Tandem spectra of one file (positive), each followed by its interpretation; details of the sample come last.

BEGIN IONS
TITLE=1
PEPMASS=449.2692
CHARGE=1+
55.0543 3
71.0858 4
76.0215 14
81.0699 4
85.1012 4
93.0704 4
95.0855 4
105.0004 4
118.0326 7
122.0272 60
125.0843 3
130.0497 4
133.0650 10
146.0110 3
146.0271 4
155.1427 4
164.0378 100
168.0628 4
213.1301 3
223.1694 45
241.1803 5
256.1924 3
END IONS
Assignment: Ion C21H41N2O6S+, likely [M+NH4]+ of C21H37NO6S; structure open. Class: Carboxylic acids and derivatives. Estimated probability 0.87. Observed at 6.5 min.
Fragment ions: 76.0215 C2H6NS+; 81.0699 C6H9+; 85.1012 C6H13+; 118.0326 C4H8NOS+; 122.0272 C3H8NO2S+; 130.0497 C5H8NO3+; 133.0650 C9H9O+; 155.1427 C10H19O+; 164.0378 C5H10NO3S+; 223.1694 C14H23O2+; 241.1803 C14H25O3+

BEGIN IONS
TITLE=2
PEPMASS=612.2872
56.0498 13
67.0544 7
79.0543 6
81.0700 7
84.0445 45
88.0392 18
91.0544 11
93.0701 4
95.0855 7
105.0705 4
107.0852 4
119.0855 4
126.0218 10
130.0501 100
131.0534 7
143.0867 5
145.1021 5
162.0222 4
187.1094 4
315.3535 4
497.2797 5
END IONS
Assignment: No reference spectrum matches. No formula scored well. Low-mass fragments fit 130.0501 C5H8NO3+, 95.0855 C7H11+, 91.0544 C7H7+, 88.0392 C3H6NO2+, 84.0445 C4H6NO+, 81.0700 C6H9+, 79.0543 C6H7+, 67.0544 C5H7+, 56.0498 C3H6N+. Commonly read as 84.0445 (glutamate or glutamine fragment), though other structures fit. Observed at 6.6 min.

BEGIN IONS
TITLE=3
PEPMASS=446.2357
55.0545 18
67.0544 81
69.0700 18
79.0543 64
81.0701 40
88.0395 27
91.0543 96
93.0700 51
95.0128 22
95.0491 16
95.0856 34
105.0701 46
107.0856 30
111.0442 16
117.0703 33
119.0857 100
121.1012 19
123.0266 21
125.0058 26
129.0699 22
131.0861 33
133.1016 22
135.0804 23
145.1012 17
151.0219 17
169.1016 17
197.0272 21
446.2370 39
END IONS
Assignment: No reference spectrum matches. Ranked ion formulas (unconfirmed): C25H36NO4S+ (score 0.77, explains 100%). The first would be C25H35NO4S as [M+H]+. Under C25H36NO4S+: peaks explained: 197.0272 C9H9O3S+, 169.1016 C13H13+, 151.0219 C8H7OS+, 145.1012 C11H13+, 135.0804 C9H11O+, 133.1016 C10H13+, 131.0861 C10H11+, 129.0699 C10H9+, 125.0058 C6H5OS+, 123.0266 C7H7S+, 121.1012 C9H13+, 119.0857 C9H11+, 117.0703 C9H9+, 111.0442 C6H7O2+, 107.0856 C8H11+, 105.0701 C8H9+, 95.0856 C7H11+, 95.0491 C6H7O+, 95.0128 C5H3O2+, 93.0700 C7H9+, 91.0543 C7H7+, 88.0395 C3H6NO2+, 81.0701 C6H9+, 79.0543 C6H7+, 69.0700 C5H9+, 67.0544 C5H7+, 55.0545 C4H7+. Observed at 6.6 min.

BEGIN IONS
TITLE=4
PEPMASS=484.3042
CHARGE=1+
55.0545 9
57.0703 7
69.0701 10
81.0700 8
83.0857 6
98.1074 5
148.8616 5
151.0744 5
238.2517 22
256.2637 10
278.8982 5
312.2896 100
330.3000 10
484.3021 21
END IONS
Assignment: Best ion formula, uncertain: C22H47NO8P+. Another ion of the same compound would help confirm this. Estimated probability 0.67. Observed at 6.7 min.
Fragment ions: 55.0545 C4H7+; 57.0703 C4H9+; 69.0701 C5H9+; 81.0700 C6H9+; 83.0857 C6H11+; 256.2637 C16H34NO+; 312.2896 C19H38NO2+; 330.3000 C19H40NO3+; 484.3021 C22H47NO8P+ precursor

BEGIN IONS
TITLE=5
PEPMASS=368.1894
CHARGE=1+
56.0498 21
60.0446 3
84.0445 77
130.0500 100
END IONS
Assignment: Best ion formula, uncertain: C19H30NO4S+. Another ion of the same compound would help confirm this. Estimated probability 0.87. Observed at 6.8 min.
Fragment ions: 56.0498 C3H6N+; 84.0445 C4H6NO+; 130.0500 C5H8NO3+

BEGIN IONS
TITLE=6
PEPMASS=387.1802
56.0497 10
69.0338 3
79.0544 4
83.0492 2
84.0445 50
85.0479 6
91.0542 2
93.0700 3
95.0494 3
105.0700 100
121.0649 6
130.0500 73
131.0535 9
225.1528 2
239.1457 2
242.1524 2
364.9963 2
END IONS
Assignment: [M+H]+ of C22H26O6; best candidate, uncertain: Cc1ccc(C2OC3COC(c4ccc(C)cc4)OC3C(C(O)CO)O2)cc1. Much of the strong signal is not assigned to this ion. Observed at 6.8 min.

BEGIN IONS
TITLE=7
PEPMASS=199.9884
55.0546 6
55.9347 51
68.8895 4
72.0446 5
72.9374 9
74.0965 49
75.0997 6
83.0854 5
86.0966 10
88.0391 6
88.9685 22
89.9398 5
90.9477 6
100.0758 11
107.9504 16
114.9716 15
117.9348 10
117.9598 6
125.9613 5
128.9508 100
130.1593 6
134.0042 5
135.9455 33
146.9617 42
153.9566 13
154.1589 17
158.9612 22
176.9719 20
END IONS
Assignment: Reads as inorganic or metal-containing ion. Estimated probability 0.80. Observed at 6.9 min.

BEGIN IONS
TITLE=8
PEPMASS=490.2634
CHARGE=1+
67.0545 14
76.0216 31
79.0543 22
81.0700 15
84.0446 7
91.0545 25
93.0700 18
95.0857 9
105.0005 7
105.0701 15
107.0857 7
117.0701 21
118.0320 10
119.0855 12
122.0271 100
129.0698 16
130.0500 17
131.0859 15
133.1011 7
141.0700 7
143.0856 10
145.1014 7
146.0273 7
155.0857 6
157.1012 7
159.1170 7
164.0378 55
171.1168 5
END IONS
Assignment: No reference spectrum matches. Ranked ion formulas (unconfirmed): C27H40NO5S+ (score 0.66, explains 100%). Under C27H40NO5S+: fragment formulas: 171.1168 C13H15+, 164.0378 C5H10NO3S+, 159.1170 C12H15+, 157.1012 C12H13+, 155.0857 C12H11+, 146.0273 C5H8NO2S+, 145.1014 C11H13+, 143.0856 C11H11+, 141.0700 C11H9+, 133.1011 C10H13+, 131.0859 C10H11+, 130.0500 C5H8NO3+, 129.0698 C10H9+, 122.0271 C3H8NO2S+, 119.0855 C9H11+, 118.0320 C4H8NOS+, 117.0701 C9H9+, 107.0857 C8H11+, 105.0701 C8H9+, 105.0005 C3H5O2S+, 95.0857 C7H11+, 93.0700 C7H9+, 91.0545 C7H7+, 84.0446 C4H6NO+, 81.0700 C6H9+, 79.0543 C6H7+, 76.0216 C2H6NS+, 67.0545 C5H7+. Observed at 7.4 min.

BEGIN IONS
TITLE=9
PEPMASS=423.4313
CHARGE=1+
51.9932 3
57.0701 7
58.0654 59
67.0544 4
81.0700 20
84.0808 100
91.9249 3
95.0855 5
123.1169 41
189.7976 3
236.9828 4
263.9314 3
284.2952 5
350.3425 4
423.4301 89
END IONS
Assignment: [M+H]+ of C27H54N2O; probably N-(2,2,6,6-tetramethylpiperidin-4-yl)octadecanamide, CCCCCCCCCCCCCCCCCC(=O)NC1CC(C)(C)NC(C)(C)C1 or a near isomer. Estimated probability 0.78. Observed at 7.4 min.
Fragment ions: 57.0701 C4H9+; 58.0654 C3H8N+; 81.0700 C6H9+; 84.0808 C5H10N+; 95.0855 C7H11+; 123.1169 C9H15+; 284.2952 C18H38NO+; 350.3425 C23H44NO+ (loss of C4H11N); 423.4301 C27H55N2O+ precursor
Possible structures for C27H54N2O [M+H]+ (probability): N-(2,2,6,6-tetramethylpiperidin-4-yl)octadecanamide, CCCCCCCCCCCCCCCCCC(=O)NC1CC(C)(C)NC(C)(C)C1, p=78%; not listed, p=22%

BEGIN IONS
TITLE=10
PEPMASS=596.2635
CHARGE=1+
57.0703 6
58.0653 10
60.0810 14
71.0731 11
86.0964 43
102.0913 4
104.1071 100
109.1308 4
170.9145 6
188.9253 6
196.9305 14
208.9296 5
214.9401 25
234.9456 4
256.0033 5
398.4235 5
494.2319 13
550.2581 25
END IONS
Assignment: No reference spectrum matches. No formula scored well. Neutral losses: CH2O2 to 550.2581. Low-mass fragments fit 104.1071 C5H14NO+, 86.0964 C5H12N+, 60.0810 C3H10N+, 58.0653 C3H8N+, 57.0703 C4H9+. Commonly read as 104.1071 (choline), 86.0964 (leucine or isoleucine immonium), though other structures fit. Observed at 7.5 min.

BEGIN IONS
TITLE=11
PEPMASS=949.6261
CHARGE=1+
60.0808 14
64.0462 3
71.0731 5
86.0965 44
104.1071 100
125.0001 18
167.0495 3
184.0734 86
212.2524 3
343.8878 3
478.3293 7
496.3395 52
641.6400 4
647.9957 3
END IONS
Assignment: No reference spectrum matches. No formula scored well. Low-mass fragments fit 104.1071 C5H14NO+, 86.0965 C5H12N+, 60.0808 C3H10N+. Commonly read as 104.1071 (choline), though other structures fit. Observed at 7.5 min.

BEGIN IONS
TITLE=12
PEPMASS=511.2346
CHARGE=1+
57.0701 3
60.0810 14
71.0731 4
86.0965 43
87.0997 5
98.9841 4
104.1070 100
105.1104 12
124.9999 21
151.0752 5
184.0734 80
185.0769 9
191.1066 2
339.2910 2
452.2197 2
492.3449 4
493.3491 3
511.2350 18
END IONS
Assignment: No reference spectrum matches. No formula scored well. Low-mass fragments fit 104.1070 C5H14NO+, 86.0965 C5H12N+, 60.0810 C3H10N+. Commonly read as 104.1070 (choline), though other structures fit. Observed at 7.8 min.

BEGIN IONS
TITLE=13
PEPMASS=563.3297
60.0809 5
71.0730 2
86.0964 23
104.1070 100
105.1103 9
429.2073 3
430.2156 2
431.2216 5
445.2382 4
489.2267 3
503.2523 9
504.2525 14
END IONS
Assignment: Likely the lipid LPC 18:0 (C26H54NO7P, [M+K]+). The selected precursor is its M+1 isotope peak. Estimated probability 0.75. Observed at 8.5 min.

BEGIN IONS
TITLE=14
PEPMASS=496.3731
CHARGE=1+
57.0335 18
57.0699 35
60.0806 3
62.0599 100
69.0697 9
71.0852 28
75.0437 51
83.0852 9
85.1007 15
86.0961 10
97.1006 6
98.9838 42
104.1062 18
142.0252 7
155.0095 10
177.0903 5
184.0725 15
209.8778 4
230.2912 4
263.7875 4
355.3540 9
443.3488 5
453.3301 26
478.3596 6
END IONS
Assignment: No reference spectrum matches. No formula scored well. Low-mass fragments fit 97.1006 C7H13+, 86.0961 C5H12N+, 85.1007 C6H13+, 83.0852 C6H11+, 75.0437 C3H7O2+, 71.0852 C5H11+, 69.0697 C5H9+, 62.0599 C2H8NO+, 57.0699 C4H9+, 57.0335 C3H5O+. Observed at 8.9 min.

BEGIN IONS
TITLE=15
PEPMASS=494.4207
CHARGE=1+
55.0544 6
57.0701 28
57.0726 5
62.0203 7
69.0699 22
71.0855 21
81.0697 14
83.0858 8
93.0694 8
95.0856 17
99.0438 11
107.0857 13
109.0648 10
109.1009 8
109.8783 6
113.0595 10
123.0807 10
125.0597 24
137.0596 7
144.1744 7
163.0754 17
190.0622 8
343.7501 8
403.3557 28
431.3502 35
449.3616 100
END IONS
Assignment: Best ion formula, uncertain: C30H56NO4+. Estimated probability 0.88. Observed at 9.5 min.
Fragment ions: 55.0544 C4H7+; 57.0701 C4H9+; 69.0699 C5H9+; 71.0855 C5H11+; 81.0697 C6H9+; 83.0858 C6H11+; 93.0694 C7H9+; 95.0856 C7H11+; 99.0438 C5H7O2+; 107.0857 C8H11+; 109.0648 C7H9O+; 109.1009 C8H13+; 113.0595 C6H9O2+; 123.0807 C8H11O+; 125.0597 C7H9O2+; 137.0596 C8H9O2+; 144.1744 C9H22N+; 163.0754 C10H11O2+; 403.3557 C27H47O2+ (loss of C3H9NO2); 431.3502 C28H47O3+ (loss of C2H9NO); 449.3616 C28H49O4+ (loss of C2H7N)

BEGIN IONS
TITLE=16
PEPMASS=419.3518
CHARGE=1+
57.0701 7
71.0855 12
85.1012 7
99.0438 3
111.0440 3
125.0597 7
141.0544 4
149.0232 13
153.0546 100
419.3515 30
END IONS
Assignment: Ion C27H47O3+, likely [M+H]+ of C27H46O3; structure open. Estimated probability 0.87. Observed at 10.0 min.
Fragment ions: 57.0701 C4H9+; 71.0855 C5H11+; 85.1012 C6H13+; 125.0597 C7H9O2+; 141.0544 C7H9O3+; 153.0546 C8H9O3+; 419.3515 C27H47O3+ precursor
Possible structures for C27H46O3 [M+H]+ (probability): CCCCCCCCCCCCCCCCCCCCC1=CC(=O)C=C(OC)C1=O (in silico), p=8%; COc1c(O)cc(O)cc1CCC(C)CCCC(C)CCCC(C)CCC=C(C)C, p=4%; not listed, p=88%

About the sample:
Organism: Mus musculus
Acquired on: Q Exactive
Data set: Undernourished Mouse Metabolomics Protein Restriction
